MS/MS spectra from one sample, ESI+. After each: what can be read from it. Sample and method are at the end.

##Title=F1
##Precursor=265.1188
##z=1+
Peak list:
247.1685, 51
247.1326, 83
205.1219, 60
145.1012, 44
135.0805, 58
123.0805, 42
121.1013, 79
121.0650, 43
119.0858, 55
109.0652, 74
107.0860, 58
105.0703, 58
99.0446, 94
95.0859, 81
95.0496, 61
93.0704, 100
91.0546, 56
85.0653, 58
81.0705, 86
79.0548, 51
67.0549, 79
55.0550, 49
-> Best ion formula, uncertain: C13H17N2O4+. A better scan would help confirm this. Eluted at 337 s.
Chance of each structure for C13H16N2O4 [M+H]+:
- Phenylacetylglutamine, NC(=O)CCC(NC(=O)Cc1ccccc1)C(=O)O, p=0.17
- something else, p=0.83
Peak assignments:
- 145.1012 C11H13+
- 135.0805 C9H11O+
- 123.0805 C8H11O+
- 121.1013 C9H13+
- 121.0650 C8H9O+
- 119.0858 C9H11+
- 109.0652 C7H9O+
- 107.0860 C8H11+
- 105.0703 C8H9+
- 99.0446 C5H7O2+
- 95.0859 C7H11+
- 95.0496 C6H7O+
- 93.0704 C7H9+
- 91.0546 C7H7+
- 85.0653 C5H9O+
- 81.0705 C6H9+
- 79.0548 C6H7+
- 67.0549 C5H7+
- 55.0550 C4H7+

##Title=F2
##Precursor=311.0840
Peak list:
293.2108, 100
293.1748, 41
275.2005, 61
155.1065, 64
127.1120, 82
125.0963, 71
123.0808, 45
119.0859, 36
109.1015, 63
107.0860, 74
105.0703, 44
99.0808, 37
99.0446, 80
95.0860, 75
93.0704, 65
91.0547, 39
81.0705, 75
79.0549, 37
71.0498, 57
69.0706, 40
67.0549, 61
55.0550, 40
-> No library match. No formula scored well. By mass alone: 119.0859 C9H11+, 109.1015 C8H13+, 107.0860 C8H11+, 105.0703 C8H9+, 95.0860 C7H11+, 93.0704 C7H9+, 91.0547 C7H7+, 81.0705 C6H9+, 79.0549 C6H7+, 71.0498 C4H7O+, 69.0706 C5H9+, 67.0549 C5H7+, 55.0550 C4H7+. Eluted at 337 s.

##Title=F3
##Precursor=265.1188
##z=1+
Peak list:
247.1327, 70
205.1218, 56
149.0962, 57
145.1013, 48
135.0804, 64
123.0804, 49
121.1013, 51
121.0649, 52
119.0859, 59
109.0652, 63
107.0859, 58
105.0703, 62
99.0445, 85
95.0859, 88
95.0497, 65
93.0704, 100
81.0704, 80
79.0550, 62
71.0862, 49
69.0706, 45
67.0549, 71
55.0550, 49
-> Best ion formula, uncertain: C13H17N2O4+. A better scan would help confirm this. Eluted at 337 s.
Chance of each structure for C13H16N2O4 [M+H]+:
- Phenylacetylglutamine, NC(=O)CCC(NC(=O)Cc1ccccc1)C(=O)O, p=0.17
- something else, p=0.83
Peak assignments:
- 149.0962 C10H13O+
- 145.1013 C11H13+
- 135.0804 C9H11O+
- 123.0804 C8H11O+
- 121.1013 C9H13+
- 121.0649 C8H9O+
- 119.0859 C9H11+
- 109.0652 C7H9O+
- 107.0859 C8H11+
- 105.0703 C8H9+
- 99.0445 C5H7O2+
- 95.0859 C7H11+
- 95.0497 C6H7O+
- 93.0704 C7H9+
- 81.0704 C6H9+
- 79.0550 C6H7+
- 71.0862 C5H11+
- 69.0706 C5H9+
- 67.0549 C5H7+
- 55.0550 C4H7+

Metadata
Source given for the study: chemicals
Mass spectrometer: Q Exactive Plus
Material: cyclobenzaprine
Dose: 0.005 uM
Setting: Metal surface
Time: 45 min
Title: Swabbing Project Massive Documents data
